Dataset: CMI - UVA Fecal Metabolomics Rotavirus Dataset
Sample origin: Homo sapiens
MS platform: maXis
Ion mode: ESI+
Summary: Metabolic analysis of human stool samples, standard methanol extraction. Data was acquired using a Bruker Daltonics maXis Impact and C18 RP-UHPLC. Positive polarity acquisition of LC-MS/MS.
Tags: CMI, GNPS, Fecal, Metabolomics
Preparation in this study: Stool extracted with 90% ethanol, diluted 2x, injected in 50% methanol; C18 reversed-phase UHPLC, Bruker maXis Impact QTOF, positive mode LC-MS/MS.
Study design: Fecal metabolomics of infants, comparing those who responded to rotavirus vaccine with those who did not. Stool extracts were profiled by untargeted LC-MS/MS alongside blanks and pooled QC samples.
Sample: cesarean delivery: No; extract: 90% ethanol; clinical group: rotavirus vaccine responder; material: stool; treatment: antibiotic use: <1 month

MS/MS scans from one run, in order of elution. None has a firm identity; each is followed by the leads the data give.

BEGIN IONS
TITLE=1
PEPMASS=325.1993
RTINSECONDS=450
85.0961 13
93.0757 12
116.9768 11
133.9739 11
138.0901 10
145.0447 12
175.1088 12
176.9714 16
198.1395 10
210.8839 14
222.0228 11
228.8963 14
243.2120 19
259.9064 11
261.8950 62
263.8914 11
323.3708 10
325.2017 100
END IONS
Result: No confident match or formula.

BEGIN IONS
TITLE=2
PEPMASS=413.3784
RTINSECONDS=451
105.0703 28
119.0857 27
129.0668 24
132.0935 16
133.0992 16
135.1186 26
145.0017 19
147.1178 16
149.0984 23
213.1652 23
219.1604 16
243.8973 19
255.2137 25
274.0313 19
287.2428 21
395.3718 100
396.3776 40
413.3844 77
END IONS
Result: By mass alone: 119.0857 C9H11+, 105.0703 C8H9+.

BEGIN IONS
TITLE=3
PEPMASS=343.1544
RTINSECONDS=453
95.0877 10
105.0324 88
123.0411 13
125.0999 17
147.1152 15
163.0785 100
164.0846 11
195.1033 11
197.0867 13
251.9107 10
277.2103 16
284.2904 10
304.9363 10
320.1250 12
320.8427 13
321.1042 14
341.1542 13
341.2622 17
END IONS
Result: The ion is C20H23O5+. Much of the strong signal is not assigned to this ion.

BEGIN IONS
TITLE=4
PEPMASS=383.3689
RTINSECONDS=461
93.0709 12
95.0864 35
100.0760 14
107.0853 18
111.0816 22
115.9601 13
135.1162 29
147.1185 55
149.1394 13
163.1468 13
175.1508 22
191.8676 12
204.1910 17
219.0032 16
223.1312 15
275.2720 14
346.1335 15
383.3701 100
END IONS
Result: By mass alone: 149.1394 C5H17N4O+, 135.1162 C10H15+, 107.0853 C8H11+, 100.0760 C5H10NO+, 95.0864 C7H11+.

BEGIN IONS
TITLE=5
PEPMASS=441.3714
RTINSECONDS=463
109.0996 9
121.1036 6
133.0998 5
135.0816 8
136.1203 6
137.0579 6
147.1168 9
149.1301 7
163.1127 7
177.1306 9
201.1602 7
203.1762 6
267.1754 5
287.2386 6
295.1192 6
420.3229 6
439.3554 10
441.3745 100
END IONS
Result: Tentative composition C30H49O2+. This scan alone may not settle the call.

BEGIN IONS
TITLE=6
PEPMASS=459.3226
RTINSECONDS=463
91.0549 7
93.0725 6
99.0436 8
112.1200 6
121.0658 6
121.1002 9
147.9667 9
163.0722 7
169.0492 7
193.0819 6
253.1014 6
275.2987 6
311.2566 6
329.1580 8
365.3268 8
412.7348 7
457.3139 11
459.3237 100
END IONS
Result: Tentative composition C27H43N2O4+. This scan alone may not settle the call.

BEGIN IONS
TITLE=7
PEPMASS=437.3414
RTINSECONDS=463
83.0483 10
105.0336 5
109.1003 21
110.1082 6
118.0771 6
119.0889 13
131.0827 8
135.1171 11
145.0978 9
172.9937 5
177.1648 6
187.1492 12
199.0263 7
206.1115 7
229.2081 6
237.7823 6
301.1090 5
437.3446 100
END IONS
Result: By mass alone: 135.1171 C10H15+.

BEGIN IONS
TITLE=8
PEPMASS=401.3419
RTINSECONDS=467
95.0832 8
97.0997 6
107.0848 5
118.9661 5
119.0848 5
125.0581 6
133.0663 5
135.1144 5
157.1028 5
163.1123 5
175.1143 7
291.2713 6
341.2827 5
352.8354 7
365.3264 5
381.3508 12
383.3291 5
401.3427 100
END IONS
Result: Tentative composition C27H45O2+.

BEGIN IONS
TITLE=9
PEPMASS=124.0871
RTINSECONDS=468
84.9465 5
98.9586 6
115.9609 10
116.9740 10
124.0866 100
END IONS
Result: Likely inorganic or metal-containing ion. Confidence 0.80.

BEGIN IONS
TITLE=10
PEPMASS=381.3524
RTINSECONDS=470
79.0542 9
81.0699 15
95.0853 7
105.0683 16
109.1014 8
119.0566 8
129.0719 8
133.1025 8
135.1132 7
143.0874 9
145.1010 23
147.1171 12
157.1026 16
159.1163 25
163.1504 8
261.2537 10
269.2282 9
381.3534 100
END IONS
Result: Tentative composition C28H45+.

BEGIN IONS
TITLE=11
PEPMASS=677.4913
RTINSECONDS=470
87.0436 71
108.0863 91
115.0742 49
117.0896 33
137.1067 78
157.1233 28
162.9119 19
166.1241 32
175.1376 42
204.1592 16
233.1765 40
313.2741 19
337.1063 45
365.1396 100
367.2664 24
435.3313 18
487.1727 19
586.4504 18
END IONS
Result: By mass alone: 137.1067 C8H13N2+, 87.0436 C4H7O2+.

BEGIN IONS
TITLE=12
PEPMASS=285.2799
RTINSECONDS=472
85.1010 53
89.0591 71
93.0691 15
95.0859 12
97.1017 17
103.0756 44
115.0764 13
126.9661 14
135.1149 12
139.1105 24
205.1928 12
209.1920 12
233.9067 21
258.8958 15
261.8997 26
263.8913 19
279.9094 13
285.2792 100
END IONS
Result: The ion is C18H37O2+.

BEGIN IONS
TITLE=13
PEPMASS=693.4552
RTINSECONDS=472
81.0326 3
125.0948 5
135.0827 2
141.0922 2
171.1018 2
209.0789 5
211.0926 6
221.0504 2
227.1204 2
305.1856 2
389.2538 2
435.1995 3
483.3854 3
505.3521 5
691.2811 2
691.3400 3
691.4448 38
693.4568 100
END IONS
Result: The ion is C37H66NaO10+. This scan alone may not settle the call.

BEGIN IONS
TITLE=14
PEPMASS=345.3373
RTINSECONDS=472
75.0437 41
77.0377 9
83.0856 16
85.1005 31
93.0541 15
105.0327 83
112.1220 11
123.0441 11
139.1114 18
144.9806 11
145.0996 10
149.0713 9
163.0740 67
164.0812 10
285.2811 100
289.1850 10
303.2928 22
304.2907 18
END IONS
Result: Tentative composition C21H45O3+.

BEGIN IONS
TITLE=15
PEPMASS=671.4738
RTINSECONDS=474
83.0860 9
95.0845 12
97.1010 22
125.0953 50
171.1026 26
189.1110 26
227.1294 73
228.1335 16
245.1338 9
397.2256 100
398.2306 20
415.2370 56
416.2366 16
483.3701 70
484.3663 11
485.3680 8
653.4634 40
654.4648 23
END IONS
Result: The ion is C37H67O10+. This scan alone may not settle the call.

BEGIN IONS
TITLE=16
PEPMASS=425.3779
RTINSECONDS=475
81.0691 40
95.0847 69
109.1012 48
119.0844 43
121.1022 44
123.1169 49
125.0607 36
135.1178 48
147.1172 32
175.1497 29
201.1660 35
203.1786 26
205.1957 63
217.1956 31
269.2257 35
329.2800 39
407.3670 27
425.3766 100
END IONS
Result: The ion is C30H49O+.

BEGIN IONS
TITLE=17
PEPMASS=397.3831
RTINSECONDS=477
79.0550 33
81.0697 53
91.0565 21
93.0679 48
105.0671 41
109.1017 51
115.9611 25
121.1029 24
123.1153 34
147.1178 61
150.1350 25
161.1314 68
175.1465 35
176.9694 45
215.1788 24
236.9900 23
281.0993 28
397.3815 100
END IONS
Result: The ion is C29H49+. This scan alone may not settle the call. Much of the strong signal is not assigned to this ion.

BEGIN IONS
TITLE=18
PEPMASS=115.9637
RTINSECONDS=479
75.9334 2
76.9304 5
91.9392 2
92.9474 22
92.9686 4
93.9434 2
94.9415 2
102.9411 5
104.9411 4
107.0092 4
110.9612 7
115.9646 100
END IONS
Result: Likely inorganic or metal-containing ion. Confidence 0.80.

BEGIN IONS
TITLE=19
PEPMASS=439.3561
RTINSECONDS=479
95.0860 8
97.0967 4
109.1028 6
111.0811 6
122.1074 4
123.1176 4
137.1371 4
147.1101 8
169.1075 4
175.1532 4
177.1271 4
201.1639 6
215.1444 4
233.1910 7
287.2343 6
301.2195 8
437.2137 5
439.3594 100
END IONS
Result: Tentative composition C30H47O2+. This scan alone may not settle the call.

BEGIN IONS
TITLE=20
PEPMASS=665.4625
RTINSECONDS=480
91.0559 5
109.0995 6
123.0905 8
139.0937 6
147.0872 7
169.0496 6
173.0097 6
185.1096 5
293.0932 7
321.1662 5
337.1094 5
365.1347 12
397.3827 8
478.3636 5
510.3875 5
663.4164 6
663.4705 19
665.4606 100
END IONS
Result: Tentative composition C36H66NaO9+. Another ion of the same compound would help confirm this.

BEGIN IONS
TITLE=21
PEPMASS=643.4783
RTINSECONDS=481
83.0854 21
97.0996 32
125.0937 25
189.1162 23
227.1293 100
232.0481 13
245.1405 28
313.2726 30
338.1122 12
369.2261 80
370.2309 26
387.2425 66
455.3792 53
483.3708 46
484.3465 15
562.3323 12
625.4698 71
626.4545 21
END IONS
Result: Tentative composition C36H67O9+. This scan alone may not settle the call.

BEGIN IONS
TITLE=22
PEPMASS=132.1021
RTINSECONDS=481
78.9978 12
79.9969 5
80.9950 5
81.9388 4
86.0965 100 C5H12N+ loss of CH2O2
91.0535 3
97.0097 3
98.0091 5
99.0048 6
106.0158 9
109.0191 2
113.1478 2
115.9625 10
121.9673 3
132.1015 24 precursor
END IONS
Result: Tentatively Leucine, CC(C)CC(N)C(=O)O or a related isomer (C6H13NO2, [M+H]+). Confidence 0.51.
Possible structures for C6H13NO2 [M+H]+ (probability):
Leucine, CC(C)CC(N)C(=O)O 51%
Isoleucine, CCC(C)C(N)C(=O)O 7%
other 42%

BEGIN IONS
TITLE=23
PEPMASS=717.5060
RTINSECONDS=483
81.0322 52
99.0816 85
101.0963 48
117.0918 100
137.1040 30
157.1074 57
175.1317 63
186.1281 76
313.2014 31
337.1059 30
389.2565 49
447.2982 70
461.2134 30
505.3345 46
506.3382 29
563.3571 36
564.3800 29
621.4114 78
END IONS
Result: By mass alone: 117.0918 C6H13O2+, 101.0963 C6H13O+.

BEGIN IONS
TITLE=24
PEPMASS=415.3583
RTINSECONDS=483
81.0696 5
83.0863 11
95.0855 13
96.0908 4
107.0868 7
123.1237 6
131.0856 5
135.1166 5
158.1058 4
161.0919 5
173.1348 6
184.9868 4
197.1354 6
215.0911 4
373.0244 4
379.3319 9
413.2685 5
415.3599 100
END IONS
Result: By mass alone: 161.0919 C6H13N2O3+, 135.1166 C10H15+, 131.0856 C10H11+, 95.0855 C7H11+, 83.0863 C6H11+, 81.0696 C6H9+.

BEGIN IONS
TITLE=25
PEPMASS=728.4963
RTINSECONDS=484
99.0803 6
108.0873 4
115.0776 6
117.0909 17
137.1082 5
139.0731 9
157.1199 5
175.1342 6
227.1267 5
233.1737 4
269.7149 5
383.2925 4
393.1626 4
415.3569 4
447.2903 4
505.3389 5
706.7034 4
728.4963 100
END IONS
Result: By mass alone: 117.0909 C6H13O2+.
